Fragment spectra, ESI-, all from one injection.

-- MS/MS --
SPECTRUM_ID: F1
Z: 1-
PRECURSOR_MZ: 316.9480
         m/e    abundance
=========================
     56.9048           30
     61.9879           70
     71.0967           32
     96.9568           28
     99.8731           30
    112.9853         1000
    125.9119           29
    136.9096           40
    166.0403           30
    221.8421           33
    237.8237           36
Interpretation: Reads as inorganic or metal-containing ion. (p = 0.80). RT = 8.0 min Energy setting: 35.

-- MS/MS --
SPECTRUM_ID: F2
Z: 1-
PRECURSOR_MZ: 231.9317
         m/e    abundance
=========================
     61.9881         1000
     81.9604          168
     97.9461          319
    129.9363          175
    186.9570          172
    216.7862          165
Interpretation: Reads as inorganic or metal-containing ion. (p = 0.80). RT = 8.0 min Energy setting: 35.

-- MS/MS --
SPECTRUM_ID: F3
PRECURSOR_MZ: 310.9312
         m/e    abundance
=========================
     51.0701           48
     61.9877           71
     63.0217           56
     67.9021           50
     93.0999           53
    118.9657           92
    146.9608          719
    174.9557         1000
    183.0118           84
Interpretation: Reads as inorganic or metal-containing ion. (p = 0.80). RT = 8.0 min Energy setting: 35.

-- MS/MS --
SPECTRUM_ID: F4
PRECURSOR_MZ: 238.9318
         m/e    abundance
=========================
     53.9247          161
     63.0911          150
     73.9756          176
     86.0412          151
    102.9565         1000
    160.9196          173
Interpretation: Reads as inorganic or metal-containing ion. (p = 0.65). RT = 8.0 min Energy setting: 35.

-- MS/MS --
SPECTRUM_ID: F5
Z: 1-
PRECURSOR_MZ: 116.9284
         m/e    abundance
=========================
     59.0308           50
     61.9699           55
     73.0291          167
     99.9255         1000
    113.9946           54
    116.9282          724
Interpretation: Reads as inorganic or metal-containing ion. This scan alone may not settle the call. (p = 0.78). RT = 8.0 min Energy setting: 35.

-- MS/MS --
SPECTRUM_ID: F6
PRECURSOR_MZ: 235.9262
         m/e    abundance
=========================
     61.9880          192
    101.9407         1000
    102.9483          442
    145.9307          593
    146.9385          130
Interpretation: Reads as inorganic or metal-containing ion. (p = 0.80). RT = 8.0 min Energy setting: 35.

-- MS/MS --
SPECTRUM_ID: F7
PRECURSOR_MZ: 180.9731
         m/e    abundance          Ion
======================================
     68.9954          153       CF3-
     92.9195          196
     92.9933          281
    112.9854         1000 C2F3O2- (loss of CHNaO2)
    136.9831          225 C2HF3NaO2- (loss of CO2)
    157.9778           85
Interpretation: Tentatively Trifluoroacetic acid, O=C(O)C(F)(F)F (C2HF3O2, [M-H+HCOONa]-). Another ion of the same compound would help confirm this. (p = 0.70). RT = 8.0 min Energy setting: 35.

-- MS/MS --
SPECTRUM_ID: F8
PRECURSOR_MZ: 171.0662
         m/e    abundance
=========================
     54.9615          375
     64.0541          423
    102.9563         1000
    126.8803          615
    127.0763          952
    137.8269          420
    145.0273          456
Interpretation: Ion formula C8H11O4-; adduct and structure open. This scan alone may not settle the call. Some main peaks are unassigned, so the spectrum may be mixed. The spectrum may be mixed. RT = 8.0 min Energy setting: 35.

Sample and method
Species: Vibrio cholerae
MS platform: Thermo Fusion Orbitrap
Material: bacterial cells
Method: rp neg
Strain: N16961 background
This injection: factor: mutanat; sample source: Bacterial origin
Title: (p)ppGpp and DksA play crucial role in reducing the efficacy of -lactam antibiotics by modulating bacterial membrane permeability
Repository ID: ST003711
